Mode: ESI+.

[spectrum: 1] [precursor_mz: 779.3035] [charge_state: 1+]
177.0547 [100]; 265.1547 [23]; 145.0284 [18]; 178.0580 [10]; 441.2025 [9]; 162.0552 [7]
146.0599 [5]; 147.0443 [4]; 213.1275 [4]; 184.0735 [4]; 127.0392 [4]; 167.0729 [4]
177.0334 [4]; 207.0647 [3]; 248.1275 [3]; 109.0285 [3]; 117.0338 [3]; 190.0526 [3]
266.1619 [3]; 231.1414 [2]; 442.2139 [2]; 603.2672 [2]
Ion C40H47N2O14+, likely [M+H]+ of C40H46N2O14; structure open. Elutes at 3.4 min.
Peaks: m/z 145.0284 C9H5O2+; m/z 146.0599 C9H8NO+; m/z 147.0443 C9H7O2+; m/z 162.0552 C9H8NO2+; m/z 177.0547 C10H9O3+; m/z 213.1275 C15H17O+; m/z 265.1547 C14H21N2O3+; m/z 441.2025 C24H29N2O6+

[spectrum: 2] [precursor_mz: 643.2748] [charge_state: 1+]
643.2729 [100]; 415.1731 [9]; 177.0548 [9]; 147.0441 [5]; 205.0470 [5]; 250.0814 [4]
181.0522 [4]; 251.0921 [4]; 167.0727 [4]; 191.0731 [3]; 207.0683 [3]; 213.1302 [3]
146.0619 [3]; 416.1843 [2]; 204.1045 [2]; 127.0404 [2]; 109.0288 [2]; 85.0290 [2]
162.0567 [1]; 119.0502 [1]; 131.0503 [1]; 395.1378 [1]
By mass alone: 109.0288 C6H5O2+, 85.0290 C4H5O2+. Elutes at 3.5 min.

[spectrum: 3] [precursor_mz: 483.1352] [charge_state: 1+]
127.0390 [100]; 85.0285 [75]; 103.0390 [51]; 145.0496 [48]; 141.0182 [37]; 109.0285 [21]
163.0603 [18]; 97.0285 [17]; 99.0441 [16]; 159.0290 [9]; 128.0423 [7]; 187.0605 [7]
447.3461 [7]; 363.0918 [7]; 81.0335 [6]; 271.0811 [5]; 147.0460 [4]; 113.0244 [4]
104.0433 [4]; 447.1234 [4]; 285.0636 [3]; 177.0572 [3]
Ion formula probably C18H27O15+. Elutes at 3.5 min.
Peaks: m/z 81.0335 C5H5O+; m/z 85.0285 C4H5O2+; m/z 97.0285 C5H5O2+; m/z 99.0441 C5H7O2+; m/z 103.0390 C4H7O3+; m/z 109.0285 C6H5O2+; m/z 127.0390 C6H7O3+; m/z 141.0182 C6H5O4+; m/z 145.0496 C6H9O4+; m/z 159.0290 C6H7O5+; m/z 163.0603 C6H11O5+; m/z 187.0605 C8H11O5+; m/z 271.0811 C12H15O7+; m/z 363.0918 C14H19O11+

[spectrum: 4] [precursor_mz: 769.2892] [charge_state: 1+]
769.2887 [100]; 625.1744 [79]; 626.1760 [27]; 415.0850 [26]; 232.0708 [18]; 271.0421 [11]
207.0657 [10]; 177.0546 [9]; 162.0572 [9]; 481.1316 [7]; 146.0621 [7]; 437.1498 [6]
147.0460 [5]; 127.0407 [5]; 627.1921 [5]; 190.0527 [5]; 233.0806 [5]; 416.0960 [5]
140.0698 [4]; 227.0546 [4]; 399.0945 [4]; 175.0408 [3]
Ion formula probably C34H50NaO18+. Elutes at 3.5 min.
Peaks: m/z 177.0546 C10H9O3+; m/z 207.0657 C11H11O4+; m/z 227.0546 C10H11O6+; m/z 232.0708 C11H13NaO4+•; m/z 233.0806 C13H13O4+; m/z 271.0421 C9H12NaO8+; m/z 399.0945 C17H19O11+; m/z 437.1498 C14H29O15+; m/z 625.1744 C26H34NaO16+; m/z 769.2887 C34H50NaO18+ precursor

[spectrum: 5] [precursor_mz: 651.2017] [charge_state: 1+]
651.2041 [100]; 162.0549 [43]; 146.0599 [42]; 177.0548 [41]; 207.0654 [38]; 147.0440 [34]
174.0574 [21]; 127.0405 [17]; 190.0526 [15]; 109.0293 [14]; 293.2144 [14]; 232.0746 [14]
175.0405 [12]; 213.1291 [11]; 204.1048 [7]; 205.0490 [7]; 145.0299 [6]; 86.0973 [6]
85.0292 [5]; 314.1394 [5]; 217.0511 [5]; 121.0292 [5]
By mass alone: 109.0293 C6H5O2+, 86.0973 C5H12N+, 85.0292 C4H5O2+. Elutes at 3.4 min.

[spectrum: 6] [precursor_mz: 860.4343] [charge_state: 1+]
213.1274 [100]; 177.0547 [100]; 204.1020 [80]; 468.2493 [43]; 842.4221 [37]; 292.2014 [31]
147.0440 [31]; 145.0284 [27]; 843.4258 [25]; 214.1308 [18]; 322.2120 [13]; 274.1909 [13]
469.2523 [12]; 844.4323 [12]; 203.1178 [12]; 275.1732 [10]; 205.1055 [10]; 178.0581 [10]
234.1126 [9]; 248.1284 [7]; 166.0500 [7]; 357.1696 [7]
Losses from the precursor: H2O to 842.4221. Elutes at 3.4 min.

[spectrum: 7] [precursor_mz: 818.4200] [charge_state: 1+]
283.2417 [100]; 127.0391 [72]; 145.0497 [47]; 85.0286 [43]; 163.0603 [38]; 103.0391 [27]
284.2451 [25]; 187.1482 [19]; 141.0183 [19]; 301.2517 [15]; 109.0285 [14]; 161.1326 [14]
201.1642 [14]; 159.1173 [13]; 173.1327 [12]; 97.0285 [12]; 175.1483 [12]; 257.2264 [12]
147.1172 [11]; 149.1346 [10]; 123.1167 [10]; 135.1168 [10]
By mass alone: 173.1327 C13H17+, 161.1326 C12H17+, 159.1173 C12H15+, 147.1172 C11H15+, 135.1168 C10H15+, 127.0391 C6H7O3+, 123.1167 C9H15+, 109.0285 C6H5O2+, 103.0391 C4H7O3+, 97.0285 C5H5O2+, 85.0286 C4H5O2+. Elutes at 3.5 min.

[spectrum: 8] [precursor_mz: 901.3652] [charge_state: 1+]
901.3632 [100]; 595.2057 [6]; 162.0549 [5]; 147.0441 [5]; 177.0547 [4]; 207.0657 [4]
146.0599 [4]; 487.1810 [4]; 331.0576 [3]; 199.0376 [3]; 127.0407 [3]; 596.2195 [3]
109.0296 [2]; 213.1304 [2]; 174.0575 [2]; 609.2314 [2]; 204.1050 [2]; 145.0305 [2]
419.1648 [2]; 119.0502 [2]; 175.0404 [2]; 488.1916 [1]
Ion formula probably C48H54N4NaO12+. This ion alone may not settle the call. Elutes at 3.5 min.
Peaks: m/z 127.0407 C9H5N+•; m/z 146.0599 C9H8NO+; m/z 147.0441 C9H7O2+; m/z 162.0549 C9H8NO2+; m/z 177.0547 C10H9O3+; m/z 901.3632 C48H54N4NaO12+ precursor

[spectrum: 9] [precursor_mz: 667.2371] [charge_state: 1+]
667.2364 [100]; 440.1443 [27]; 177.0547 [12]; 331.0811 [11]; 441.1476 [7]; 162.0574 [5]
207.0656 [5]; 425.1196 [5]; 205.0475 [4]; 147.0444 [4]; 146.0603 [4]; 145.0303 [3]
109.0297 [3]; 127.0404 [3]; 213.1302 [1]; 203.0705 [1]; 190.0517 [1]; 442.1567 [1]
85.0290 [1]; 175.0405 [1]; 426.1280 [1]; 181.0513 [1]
Tentatively COc1cc(C(O)C(CO)Oc2c(OC)cc(C3OCC4C(c5cc(OC)c(O)c(OC)c5)OCC34)cc2OC)cc(OC)c1O or a related isomer (C33H40O13, [M+Na]+). Elutes at 3.4 min.
Candidates for C33H40O13 [M+Na]+, with the chance of each: COc1cc(C(O)C(CO)Oc2c(OC)cc(C3OCC4C(c5cc(OC)c(O)c(OC)c5)OCC34)cc2OC)cc(OC)c1O 0.11; COc1cc(C2OCC3C(c4cc(OC)c(OC(CO)C(O)c5ccc(OC)c(O)c5OC)c(OC)c4)OCC23)cc(OC)c1O 0.03; other 0.86
Peaks: m/z 147.0444 C9H7O2+; m/z 177.0547 C10H9O3+; m/z 203.0705 C12H11O3+; m/z 205.0475 C9H10NaO4+; m/z 207.0656 C11H11O4+; m/z 331.0811 C17H15O7+; m/z 425.1196 C21H22NaO8+; m/z 667.2364 C33H40NaO13+ precursor

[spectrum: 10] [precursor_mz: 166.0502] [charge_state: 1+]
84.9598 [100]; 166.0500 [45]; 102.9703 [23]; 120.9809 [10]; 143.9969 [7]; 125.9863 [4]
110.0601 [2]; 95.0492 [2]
Likely calcium adduct ion: CaC2H12N3O3+. Elutes at 3.5 min.

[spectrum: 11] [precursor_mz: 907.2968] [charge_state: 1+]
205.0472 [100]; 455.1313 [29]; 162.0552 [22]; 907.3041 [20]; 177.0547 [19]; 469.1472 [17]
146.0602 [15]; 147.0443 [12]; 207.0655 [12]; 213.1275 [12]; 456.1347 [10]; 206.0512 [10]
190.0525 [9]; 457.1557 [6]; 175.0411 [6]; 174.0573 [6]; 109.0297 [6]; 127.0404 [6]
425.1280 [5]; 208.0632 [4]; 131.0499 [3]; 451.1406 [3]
Ion formula probably C44H52NaO19+. Elutes at 3.5 min.
Peaks: m/z 147.0443 C9H7O2+; m/z 177.0547 C10H9O3+; m/z 205.0472 C9H10NaO4+; m/z 207.0655 C11H11O4+; m/z 213.1275 C15H17O+; m/z 907.3041 C44H52NaO19+ precursor

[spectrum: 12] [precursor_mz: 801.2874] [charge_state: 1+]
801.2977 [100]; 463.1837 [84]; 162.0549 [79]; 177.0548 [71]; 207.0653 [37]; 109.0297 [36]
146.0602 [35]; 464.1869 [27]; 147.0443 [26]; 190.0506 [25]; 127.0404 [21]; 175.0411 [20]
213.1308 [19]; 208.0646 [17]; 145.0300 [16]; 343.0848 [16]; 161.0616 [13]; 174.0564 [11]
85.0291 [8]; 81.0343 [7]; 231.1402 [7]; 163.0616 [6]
Ion C40H46N2NaO14+, likely [M+Na]+ of C40H46N2O14; structure open. This ion alone may not settle the call. Elutes at 3.4 min.
Peaks: m/z 81.0343 C5H5O+; m/z 85.0291 C4H5O2+; m/z 146.0602 C9H8NO+; m/z 147.0443 C9H7O2+; m/z 162.0549 C9H8NO2+; m/z 177.0548 C10H9O3+; m/z 190.0506 C10H8NO3+; m/z 207.0653 C11H11O4+

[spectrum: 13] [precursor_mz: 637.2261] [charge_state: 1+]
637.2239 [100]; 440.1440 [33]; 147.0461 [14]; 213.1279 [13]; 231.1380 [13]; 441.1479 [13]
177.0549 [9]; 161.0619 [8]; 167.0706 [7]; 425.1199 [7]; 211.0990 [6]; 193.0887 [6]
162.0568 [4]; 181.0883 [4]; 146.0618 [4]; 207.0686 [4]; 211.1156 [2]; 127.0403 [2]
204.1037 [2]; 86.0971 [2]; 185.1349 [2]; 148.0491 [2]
Tentatively buddlenol C, COc1cc(C(O)C(CO)Oc2c(OC)cc(C3OCC4C(c5cc(OC)c(O)c(OC)c5)OCC34)cc2OC)ccc1O or a related isomer (C32H38O12, [M+Na]+). A better scan would help confirm this. Elutes at 3.4 min.
Candidates for C32H38O12 [M+Na]+, with the chance of each: buddlenol C, COc1cc(C(O)C(CO)Oc2c(OC)cc(C3OCC4C(c5cc(OC)c(O)c(OC)c5)OCC34)cc2OC)ccc1O 0.36; COc1cc(C(O)C(OC)Oc2c(OC)cc(C3OCC4C(c5cc(OC)c(O)c(OC)c5)OCC34)cc2OC)ccc1O 0.03; COc1cc(C(O)C(CO)Oc2c(OC)cc(C3OC(c4cc(OC)c(O)c(OC)c4)C4COCC34)cc2OC)ccc1O 0.03; COc1cc(C2OCC3C(c4cc(OC)c(OC(CO)C(O)c5cccc(O)c5OC)c(OC)c4)OCC23)cc(OC)c1O 0.03; COc1ccc(C(O)C(CO)Oc2c(OC)cc(C3OCC4C(c5cc(OC)c(O)c(OC)c5)OCC34)cc2OC)cc1O 0.03; other 0.52
Peaks: m/z 167.0706 C9H11O3+; m/z 177.0549 C10H9O3+; m/z 213.1279 C15H17O+; m/z 231.1380 C15H19O2+; m/z 425.1199 C21H22NaO8+; m/z 440.1440 C22H25NaO8+•; m/z 637.2239 C32H38NaO12+ precursor

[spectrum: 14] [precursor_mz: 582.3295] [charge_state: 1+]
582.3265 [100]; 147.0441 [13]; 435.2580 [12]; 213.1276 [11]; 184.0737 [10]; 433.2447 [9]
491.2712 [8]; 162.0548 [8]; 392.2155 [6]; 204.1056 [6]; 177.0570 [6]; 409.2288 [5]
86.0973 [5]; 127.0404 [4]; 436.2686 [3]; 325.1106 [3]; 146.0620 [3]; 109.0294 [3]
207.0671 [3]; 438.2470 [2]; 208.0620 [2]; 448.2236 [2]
By mass alone: 86.0973 C5H12N+. Elutes at 3.4 min.

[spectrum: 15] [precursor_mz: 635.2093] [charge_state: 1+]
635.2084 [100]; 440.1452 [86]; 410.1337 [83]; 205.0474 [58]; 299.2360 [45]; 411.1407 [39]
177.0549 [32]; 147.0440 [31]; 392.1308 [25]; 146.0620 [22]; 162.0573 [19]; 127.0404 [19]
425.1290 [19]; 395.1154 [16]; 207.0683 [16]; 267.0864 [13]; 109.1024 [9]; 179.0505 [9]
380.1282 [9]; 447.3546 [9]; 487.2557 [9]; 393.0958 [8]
Unknown. Elutes at 3.4 min.

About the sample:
Sample origin: Zea mays with Bacillus subtilis
Instrument: Q-Exactive
Preparation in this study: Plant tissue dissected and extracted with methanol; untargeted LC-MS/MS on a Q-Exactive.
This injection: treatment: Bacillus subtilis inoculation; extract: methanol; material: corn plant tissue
Dataset: Corn-Bacillus Interaction V
Tags: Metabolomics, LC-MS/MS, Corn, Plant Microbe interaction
